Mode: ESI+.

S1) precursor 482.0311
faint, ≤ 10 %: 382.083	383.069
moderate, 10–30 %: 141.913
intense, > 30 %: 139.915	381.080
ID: Reads as inorganic or metal-containing ion. Confidence 0.80. Elutes at 16 s.

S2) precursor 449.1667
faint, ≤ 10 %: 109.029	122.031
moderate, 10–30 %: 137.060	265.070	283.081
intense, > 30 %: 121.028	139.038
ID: Ranked ion formulas (unconfirmed): C20H25N4O8+ (score 0.43, explains 87%). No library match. Elutes at 106 s.

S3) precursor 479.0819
faint, ≤ 10 %: 133.086	149.094	177.056	178.058	285.043	305.057	433.138
moderate, 10–30 %: 304.052
intense, > 30 %: 303.050 [C15H11O7+]
ID: [M+H]+ of C21H18O13; a weak lead is Quercetin-3-O-glucuronide, O=C(O)C1OC(Oc2c(-c3ccc(O)c(O)c3)oc3cc(O)cc(O)c3c2=O)C(O)C(O)C1O or something close to it. Likely class: Flavonoids. Confidence 0.57. Elutes at 217 s.
Chance of each structure for C21H18O13 [M+H]+: Quercetin-3-O-glucuronide, O=C(O)C1OC(Oc2c(-c3ccc(O)c(O)c3)oc3cc(O)cc(O)c3c2=O)C(O)C(O)C1O 10% | Quercetin 7-glucuronide, O=C(O)C1OC(Oc2cc(O)c3c(=O)c(O)c(-c4ccc(O)c(O)c4)oc3c2)C(O)C(O)C1O 4% | other 86%

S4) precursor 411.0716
faint, ≤ 10 %: 93.033	107.046	111.044 [C6H7O2+]	112.047	119.050	136.045	137.063	140.041	157.032	175.036	181.049 [C9H9O4+]	189.019	203.035	212.956	232.032
moderate, 10–30 %: 135.044 [C8H7O2+]	163.039 [C9H7O3+]	185.024	214.022	231.029 [C12H7O5+]
intense, > 30 %: 139.040 [C7H7O3+]	213.019
ID: Tentative composition C21H15O9+. Confidence 0.59. Elutes at 244 s.

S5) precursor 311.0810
faint, ≤ 10 %: 93.056	109.047	110.060	119.050	125.060	127.049	141.053	155.069	157.080	158.009	173.059	218.024 [C6H8N3O4S+ (piece *S(=O)(=O)Nc1cc(OC)nc(OC)n1)]	230.079	246.107
moderate, 10–30 %: 92.049 [C6H6N+ (piece *c1ccc(N)cc1)]	147.045 [C9H7O2+]	154.061 [C6H8N3O2+ (piece *Nc1cc(OC)nc(OC)n1)]	245.104 [C12H13N4O2+ loss of H2O2S]	311.082 [precursor]
intense, > 30 %: 108.044 [C6H6NO+]	156.012 [C6H6NO2S+ (piece *S(=O)(=O)c1ccc(N)cc1)]	156.077 [C6H10N3O2+ (piece *Nc1cc(OC)nc(OC)n1)]
ID: Likely Sulfadimethoxine, COc1cc(NS(=O)(=O)c2ccc(N)cc2)nc(OC)n1 (C12H14N4O4S, [M+H]+). Likely class: Benzene and substituted derivatives. Confidence 0.79. Elutes at 264 s.
Chance of each structure for C12H14N4O4S [M+H]+: Sulfadimethoxine, COc1cc(NS(=O)(=O)c2ccc(N)cc2)nc(OC)n1 79% | sulphamoprine, COc1cc(OC)nc(NS(=O)(=O)c2ccc(N)cc2)n1 9% | Sulfadoxine, COc1ncnc(NS(=O)(=O)c2ccc(N)cc2)c1OC 5% | other 7%

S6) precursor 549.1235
faint, ≤ 10 %: 147.044 [C9H7O2+]	164.042	177.055	207.064	303.081	547.228	547.269
moderate, 10–30 %: 163.039 [C9H7O3+]	286.047 [C15H10O6+•]	302.075
intense, > 30 %: 301.071 [C16H13O6+]
ID: [M+H]+ of C25H24O14; probably Chrysoeriol 7-O-(6''-malonyl-glucoside), COc1cc(-c2cc(=O)c3c(O)cc(OC4OC(COC(=O)CC(=O)O)C(O)C(O)C4O)cc3o2)ccc1O or a near isomer. Confidence 0.79. Elutes at 264 s.
Chance of each structure for C25H24O14 [M+H]+: Chrysoeriol 7-O-(6''-malonyl-glucoside), COc1cc(-c2cc(=O)c3c(O)cc(OC4OC(COC(=O)CC(=O)O)C(O)C(O)C4O)cc3o2)ccc1O 7% | COc1c(OC2OC(COC(=O)CC(=O)O)C(O)C(O)C2O)cc2oc(-c3ccc(O)cc3)cc(=O)c2c1O 6% | COc1c(OC2OC(COC(=O)CC(=O)O)C(O)C(O)C2O)cc2occ(-c3ccc(O)cc3)c(=O)c2c1O 3% | other 84%

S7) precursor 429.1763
faint, ≤ 10 %: 85.029 [C4H5O2+]	91.054 [C7H7+]	105.071 [C8H9+]	109.028 [C6H5O2+]	109.066	122.069	136.120	139.111 [C9H15O+]	146.105	182.126
moderate, 10–30 %: 122.105	127.039 [C6H7O3+]	159.029 [C6H7O5+]	164.115
intense, > 30 %: 93.069 [C7H9+]	107.086 [C8H11+]	121.064 [C8H9O+]	121.101 [C9H13+]	135.117 [C10H15+]	145.101 [C11H13+]	163.112 [C11H15O+]	181.122 [C11H17O2+]
ID: Likely formula C20H28O10 ([M+H]+, ion C20H29O10+). Confidence 0.87. Elutes at 266 s.

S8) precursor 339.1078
faint, ≤ 10 %: 81.035	89.039	118.036	127.039	134.034	146.033	150.064	163.041	178.058	179.061	321.098	337.104
moderate, 10–30 %: 117.034 [C8H5O+]	149.060 [C9H9O2+]
intense, > 30 %: 145.028 [C9H5O2+]	177.055 [C10H9O3+]
ID: [M+H-H2O]+ of C16H20O9; a weak lead is HY-N2723, COc1cc(C=CC(=O)OCC2OC(O)C(O)C(O)C2O)ccc1O or something close to it. Likely class: Cinnamic acids and derivatives. Confidence 0.51. Elutes at 270 s.
Chance of each structure for C16H20O9 [M+H-H2O]+: HY-N2723, COc1cc(C=CC(=O)OCC2OC(O)C(O)C(O)C2O)ccc1O 11% | Feruloyl Hexoside, COc1cc(C=CC(=O)OC2OC(CO)C(O)C(O)C2O)ccc1O 11% | other 78%

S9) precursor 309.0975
faint, ≤ 10 %: 120.053	121.101 [C9H13+]	145.032	172.994	177.055 [C10H9O3+]
moderate, 10–30 %: 119.050 [C8H7O+]	148.047	149.095
intense, > 30 %: 147.045 [C9H7O2+]
ID: [M+H-H2O]+ of C15H18O8; a weak lead is O=C(C=Cc1ccc(O)cc1)OC1C(O)OC(CO)C(O)C1O or something close to it. Likely class: Cinnamic acids and derivatives. Confidence 0.50. Elutes at 273 s.

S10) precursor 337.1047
faint, ≤ 10 %: 89.040	117.033 [C8H5O+]	127.040	146.032	165.015	178.060	179.034	337.105 [precursor]
moderate, 10–30 %: 149.058 [C7H10NaO2+]
intense, > 30 %: 145.028 [C9H5O2+]	177.055 [C10H9O3+]
ID: [M+Na]+ of C18H18O5; probably p-Hydroxyphenethyl trans-ferulate, COc1cc(C=CC(=O)OCCc2ccc(O)cc2)ccc1O or a near isomer. Confidence 0.80. Elutes at 274 s.

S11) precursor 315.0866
faint, ≤ 10 %: 89.039	105.033 [C7H5O+]	117.034 [C8H5O+]	123.043	136.047	137.024	143.050	153.060	161.058	164.044	165.046	177.056	223.070	302.038
moderate, 10–30 %: 135.044 [C8H7O2+]	145.027	149.060 [C9H9O2+]
intense, > 30 %: 163.040 [C9H7O3+]
ID: Likely formula C17H14O6 ([M+H]+, ion C17H15O6+). Confidence 0.82. Elutes at 290 s.
Chance of each structure for C17H14O6 [M+H]+: 3,4-Dihydroxycinnamoyl-(Z)-2-(3,4-dihydroxyphenyl)ethenol, O=C(C=Cc1ccc(O)c(O)c1)OC=Cc1ccc(O)c(O)c1 27% | O=C(C=Cc1ccc(O)c(O)c1)Cc1ccc(O)cc1C(=O)O 6% | O=C(C=Cc1ccc(O)c(O)c1)OC=Cc1cc(O)cc(O)c1 4% | other 63%

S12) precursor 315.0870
faint, ≤ 10 %: 89.038	105.035	107.049	115.056	117.035	123.044	136.047	143.049	146.031	150.065	161.063	164.044	165.044	302.042
moderate, 10–30 %: 135.044 [C8H7O2+]	145.028 [C9H5O2+]	149.059 [C9H9O2+]
intense, > 30 %: 163.039 [C9H7O3+]
ID: Likely formula C17H14O6 ([M+H]+, ion C17H15O6+). Confidence 0.82. Elutes at 292 s.
Chance of each structure for C17H14O6 [M+H]+: 3,4-Dihydroxycinnamoyl-(Z)-2-(3,4-dihydroxyphenyl)ethenol, O=C(C=Cc1ccc(O)c(O)c1)OC=Cc1ccc(O)c(O)c1 27% | O=C(C=Cc1ccc(O)c(O)c1)Cc1ccc(O)cc1C(=O)O 6% | O=C(C=Cc1ccc(O)c(O)c1)OC=Cc1cc(O)cc(O)c1 4% | other 63%

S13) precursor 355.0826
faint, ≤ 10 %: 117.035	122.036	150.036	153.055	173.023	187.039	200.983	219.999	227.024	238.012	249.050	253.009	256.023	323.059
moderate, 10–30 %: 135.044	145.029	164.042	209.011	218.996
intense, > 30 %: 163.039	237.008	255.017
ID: Tentative composition C19H15O7+. This scan alone may not settle the call. Much of the strong signal is not assigned to this ion. Elutes at 299 s.

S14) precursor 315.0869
faint, ≤ 10 %: 89.039	105.035	107.050	117.034 [C8H5O+]	123.043	136.048	143.050	146.032	149.060	161.060	164.043	287.054
moderate, 10–30 %: 135.044 [C8H7O2+]	145.029 [C9H5O2+]
intense, > 30 %: 163.039 [C9H7O3+]
ID: Likely formula C17H14O6 ([M+H]+, ion C17H15O6+). Confidence 0.82. Elutes at 301 s.
Chance of each structure for C17H14O6 [M+H]+: 3,4-Dihydroxycinnamoyl-(Z)-2-(3,4-dihydroxyphenyl)ethenol, O=C(C=Cc1ccc(O)c(O)c1)OC=Cc1ccc(O)c(O)c1 27% | O=C(C=Cc1ccc(O)c(O)c1)Cc1ccc(O)cc1C(=O)O 6% | O=C(C=Cc1ccc(O)c(O)c1)OC=Cc1cc(O)cc(O)c1 4% | other 63%

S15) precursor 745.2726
faint, ≤ 10 %: 301.113 [C10H21O10+]	307.106	411.121	443.137	713.246 [C37H37N4O11+ loss of CH4O]	742.142
moderate, 10–30 %: 204.066 [C11H10NO3+]	243.112 [C14H15N2O2+]	286.124 [C8H20N3O8+]	304.139	339.133 [C16H21NO7+•]
intense, > 30 %: 285.124 [C16H17N2O3+]	303.135 [C16H19N2O4+]
ID: Likely formula C38H40N4O12 ([M+H]+, ion C38H41N4O12+). Likely class: Tetrapyrroles and derivatives. Confidence 0.82. Elutes at 306 s.
Chance of each structure for C38H40N4O12 [M+H]+: COC(=O)C1C(=O)c2c([nH]c(Cc3[nH]c(C=O)c(C)c3CCOC(=O)CC(=O)O)c2C)C1c1[nH]c(C=C2NC(=O)C(C3CO3)=C2C)c(C)c1CCC(=O)O (in silico) 19% | other 81%

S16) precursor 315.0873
faint, ≤ 10 %: 117.034 [C8H5O+]	136.047	150.068	165.046	313.067
moderate, 10–30 %: 105.033 [C7H5O+]	123.045 [C7H7O2+]	145.029 [C9H5O2+]	164.043	191.034 [C10H7O4+]	287.056 [C15H11O6+ loss of C2H4]	315.089 [precursor]
intense, > 30 %: 135.044 [C8H7O2+]	149.059 [C9H9O2+]	163.039 [C9H7O3+]
ID: Likely formula C17H14O6 ([M+H]+, ion C17H15O6+). Confidence 0.80. Elutes at 306 s.
Chance of each structure for C17H14O6 [M+H]+: 3,4-Dihydroxycinnamoyl-(Z)-2-(3,4-dihydroxyphenyl)ethenol, O=C(C=Cc1ccc(O)c(O)c1)OC=Cc1ccc(O)c(O)c1 27% | O=C(C=Cc1ccc(O)c(O)c1)Cc1ccc(O)cc1C(=O)O 6% | O=C(C=Cc1ccc(O)c(O)c1)OC=Cc1cc(O)cc(O)c1 4% | other 63%

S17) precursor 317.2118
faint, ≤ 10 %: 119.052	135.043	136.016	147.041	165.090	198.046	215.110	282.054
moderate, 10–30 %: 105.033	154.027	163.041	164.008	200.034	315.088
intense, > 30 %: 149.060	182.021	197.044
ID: Tentative composition C20H29O3+. Much of the strong signal is not assigned to this ion. Elutes at 320 s.

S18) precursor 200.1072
faint, ≤ 10 %: 80.050 [C5H6N+]	91.052	104.050 [C7H6N+ loss of C6H8O]	109.016	110.056	143.083	154.066 [C11H8N+ loss of C2H6O]	155.069	156.080	167.074	168.081	170.100	181.068	184.077	186.091
moderate, 10–30 %: 106.065 [C7H8N+ loss of C6H6O]	107.074 [C7H9N+•]	108.044 [C6H6NO+ loss of C7H8]	185.085	198.091
intense, > 30 %: 109.053 [C6H7NO+•]	200.108 [precursor]
ID: [M+H]+ of C13H13NO; a weak lead is 3-(4-methylanilino)phenol, Cc1ccc(Nc2cccc(O)c2)cc1 or something close to it. Likely class: Benzene and substituted derivatives. Confidence 0.50. Elutes at 337 s.

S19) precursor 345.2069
moderate, 10–30 %: 177.091 [C11H13O2+]	185.095 [C13H13O+]	197.097 [C14H13O+]	199.110	203.108	205.122 [C13H17O2+]	215.106 [C14H15O2+]	217.122 [C14H17O2+]	219.102 [C13H15O3+]	223.108	231.137 [C15H19O2+]	241.121	243.140	257.152	301.182
intense, > 30 %: 225.127 [C16H17O+]	229.123	231.102 [C14H15O3+]	267.175 [C19H23O+ loss of C2H6O3]	273.185 [C18H25O2+ loss of C3H4O2]	283.171	299.202
ID: Likely formula C21H28O4 ([M+H]+, ion C21H29O4+). Confidence 0.88. Elutes at 338 s.
Chance of each structure for C21H28O4 [M+H]+: COc1c(C(C)C)cc2c(c1O)C13CCC(OC1=O)C(C)(C)C3CC2 16% | COc1c(C(C)C)cc2c(c1O)C13CCCC(C)(C)C1CC2OC3=O 7% | CC(C)c1cc2c(c(O)c1O)C13CCCC(C)(C)C1CCC2OC3=O 6% | COc1c(C(C)C)cc2c(c1O)CC13CCCC(C)(C(=O)O1)C3CC2 3% | other 68%

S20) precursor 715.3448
faint, ≤ 10 %: 163.038	302.189	331.195	347.182	348.192	353.174	365.137	367.153	368.159	371.130	371.176	385.192	388.183	580.240
moderate, 10–30 %: 370.171	387.179
intense, > 30 %: 369.168 [C20H26NaO5+]
ID: Tentative composition C40H52NaO10+. Confidence 0.81. Elutes at 346 s.

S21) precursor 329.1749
faint, ≤ 10 %: 183.081 [C13H11O+]	200.081	211.109	216.108	223.111 [C16H15O+]	225.130	230.127	231.138 [C15H19O2+ loss of C5H6O2]	243.140	267.175 [C19H23O+ loss of CH2O3]	273.186	284.173
moderate, 10–30 %: 149.062	159.079	169.063	173.060 [C11H9O2+]	187.078	197.096 [C14H13O+]	259.097 [C15H15O4+ loss of C5H10]	283.167
intense, > 30 %: 215.107 [C14H15O2+]	229.121
ID: Likely formula C20H24O4 ([M+H]+, ion C20H25O4+). Confidence 0.79. Elutes at 352 s.
Chance of each structure for C20H24O4 [M+H]+: Triptoquinone A, CC1=C(C(=O)O)CCC2(C)C3=C(CCC12)C(=O)C(C(C)C)=CC3=O 14% | other 86%

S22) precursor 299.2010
moderate, 10–30 %: 159.081 [C11H11O+]	225.126	227.143 [C16H19O+ loss of C4H8O]	256.146 [C17H20O2+•]	284.178 [C19H24O2+•]
intense, > 30 %: 133.065 [C9H9O+]	145.065 [C10H9O+]	157.064 [C11H9O+]	171.080 [C12H11O+]	175.112 [C12H15O+]	185.097 [C13H13O+]	187.111 [C13H15O+]	199.112 [C14H15O+]	201.126	205.124	213.127 [C15H17O+ loss of C5H10O]	241.122 [C16H17O2+ loss of C4H10]	241.158 [C17H21O+ loss of C3H6O]	257.154 [C17H21O2+ loss of C3H6]	269.155 [C18H21O2+ loss of C2H6]	283.207	299.201 [precursor]
ID: Likely formula C20H26O2 ([M+H]+, ion C20H27O2+). Confidence 0.70. Elutes at 360 s.

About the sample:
Source given for the study: food metagenome
Instrument: maXis
Setting: food
Material: sage
Food type: Sage
Extract: ethanol
Method: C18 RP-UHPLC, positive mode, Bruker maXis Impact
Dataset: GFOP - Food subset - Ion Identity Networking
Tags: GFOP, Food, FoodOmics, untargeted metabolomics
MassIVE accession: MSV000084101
